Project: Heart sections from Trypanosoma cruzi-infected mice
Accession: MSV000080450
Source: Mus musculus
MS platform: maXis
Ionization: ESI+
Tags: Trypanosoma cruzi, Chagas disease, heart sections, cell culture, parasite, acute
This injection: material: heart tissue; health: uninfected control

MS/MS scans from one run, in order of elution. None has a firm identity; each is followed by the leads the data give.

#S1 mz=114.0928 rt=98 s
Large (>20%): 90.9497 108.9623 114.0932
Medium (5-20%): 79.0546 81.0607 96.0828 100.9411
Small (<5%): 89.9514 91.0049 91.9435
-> Precursor loses H2O to 96.0828. Best ion formula, uncertain: C6H12NO+. This scan alone may not settle the call.

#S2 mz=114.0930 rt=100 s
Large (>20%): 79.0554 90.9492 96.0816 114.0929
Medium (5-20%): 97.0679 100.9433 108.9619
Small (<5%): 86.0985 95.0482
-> Precursor loses NH3 to 97.0679, H2O + NH3 to 79.0554. Best ion formula, uncertain: C6H12NO+. This scan alone may not settle the call.

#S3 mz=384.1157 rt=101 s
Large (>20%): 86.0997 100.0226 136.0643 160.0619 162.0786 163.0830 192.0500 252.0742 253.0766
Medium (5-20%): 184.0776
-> Precursor loses C5H8O4 to 252.0742. [M+H]+ of C14H17N5O8, probably S-N6-succinyladenosine, O=C(O)CC(Nc1ncnc2c1ncn2C1OC(CO)C(O)C1O)C(=O)O. Estimated probability 0.87.
Chance of each structure for C14H17N5O8 [M+H]+: S-N6-succinyladenosine, O=C(O)CC(Nc1ncnc2c1ncn2C1OC(CO)C(O)C1O)C(=O)O (87%); not listed (13%)

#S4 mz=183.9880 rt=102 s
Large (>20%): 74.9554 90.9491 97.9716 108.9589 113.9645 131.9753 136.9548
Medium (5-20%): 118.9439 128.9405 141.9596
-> Likely inorganic or metal-containing ion. Estimated probability 0.80.

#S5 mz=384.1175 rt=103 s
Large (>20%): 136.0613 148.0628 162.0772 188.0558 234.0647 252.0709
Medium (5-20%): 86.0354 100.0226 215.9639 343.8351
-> Tentatively S-N6-succinyladenosine, O=C(O)CC(Nc1ncnc2c1ncn2C1OC(CO)C(O)C1O)C(=O)O (C14H17N5O8, [M+H]+). Likely class: Purine nucleosides. Estimated probability 0.60.
Chance of each structure for C14H17N5O8 [M+H]+: S-N6-succinyladenosine, O=C(O)CC(Nc1ncnc2c1ncn2C1OC(CO)C(O)C1O)C(=O)O (60%); not listed (40%)

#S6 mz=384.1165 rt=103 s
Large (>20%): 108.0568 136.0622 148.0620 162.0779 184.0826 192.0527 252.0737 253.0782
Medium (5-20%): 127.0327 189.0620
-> Precursor loses C5H8O4 to 252.0737. [M+H]+ of C14H17N5O8, probably S-N6-succinyladenosine, O=C(O)CC(Nc1ncnc2c1ncn2C1OC(CO)C(O)C1O)C(=O)O. Estimated probability 0.79.
Chance of each structure for C14H17N5O8 [M+H]+: S-N6-succinyladenosine, O=C(O)CC(Nc1ncnc2c1ncn2C1OC(CO)C(O)C1O)C(=O)O (79%); not listed (21%)

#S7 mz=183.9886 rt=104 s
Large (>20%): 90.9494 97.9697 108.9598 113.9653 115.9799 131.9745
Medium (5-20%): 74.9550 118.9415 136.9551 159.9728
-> Likely inorganic or metal-containing ion. Estimated probability 0.80.

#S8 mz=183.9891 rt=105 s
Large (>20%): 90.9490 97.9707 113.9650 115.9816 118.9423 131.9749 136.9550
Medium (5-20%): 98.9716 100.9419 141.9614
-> Likely inorganic or metal-containing ion. Estimated probability 0.80.

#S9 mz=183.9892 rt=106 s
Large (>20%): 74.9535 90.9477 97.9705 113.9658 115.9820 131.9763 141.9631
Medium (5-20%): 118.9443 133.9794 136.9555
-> Likely inorganic or metal-containing ion. Estimated probability 0.80.

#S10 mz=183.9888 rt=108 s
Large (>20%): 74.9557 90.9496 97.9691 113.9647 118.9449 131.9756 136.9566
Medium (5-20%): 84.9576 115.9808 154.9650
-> Likely inorganic or metal-containing ion. Estimated probability 0.80.

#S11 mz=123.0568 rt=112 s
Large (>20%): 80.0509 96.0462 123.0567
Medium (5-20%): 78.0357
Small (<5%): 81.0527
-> Precursor loses HCN to 96.0462, HNCO to 80.0509, CH3NO to 78.0357. [M+H]+ of C6H6N2O, probably Nicotinamide, NC(=O)c1cccnc1. Likely class: Pyridines and derivatives. Estimated probability 0.90.
Chance of each structure for C6H6N2O [M+H]+: Nicotinamide, NC(=O)c1cccnc1 (90%); not listed (10%)

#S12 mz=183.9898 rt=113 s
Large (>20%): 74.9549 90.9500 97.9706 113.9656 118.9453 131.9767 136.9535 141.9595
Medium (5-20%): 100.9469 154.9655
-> Likely inorganic or metal-containing ion. Estimated probability 0.80.

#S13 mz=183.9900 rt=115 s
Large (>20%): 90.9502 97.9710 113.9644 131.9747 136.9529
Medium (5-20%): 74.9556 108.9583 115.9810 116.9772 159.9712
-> Likely inorganic or metal-containing ion. Estimated probability 0.80.

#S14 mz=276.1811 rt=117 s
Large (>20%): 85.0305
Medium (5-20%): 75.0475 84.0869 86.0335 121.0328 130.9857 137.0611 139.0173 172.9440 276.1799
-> Best ion formula, uncertain: C13H26NO5+. This scan alone may not settle the call. Estimated probability 0.73.

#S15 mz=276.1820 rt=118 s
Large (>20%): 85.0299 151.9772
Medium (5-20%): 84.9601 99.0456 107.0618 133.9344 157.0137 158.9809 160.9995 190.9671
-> Best ion formula, uncertain: C13H26NO5+. This scan alone may not settle the call. Estimated probability 0.78.
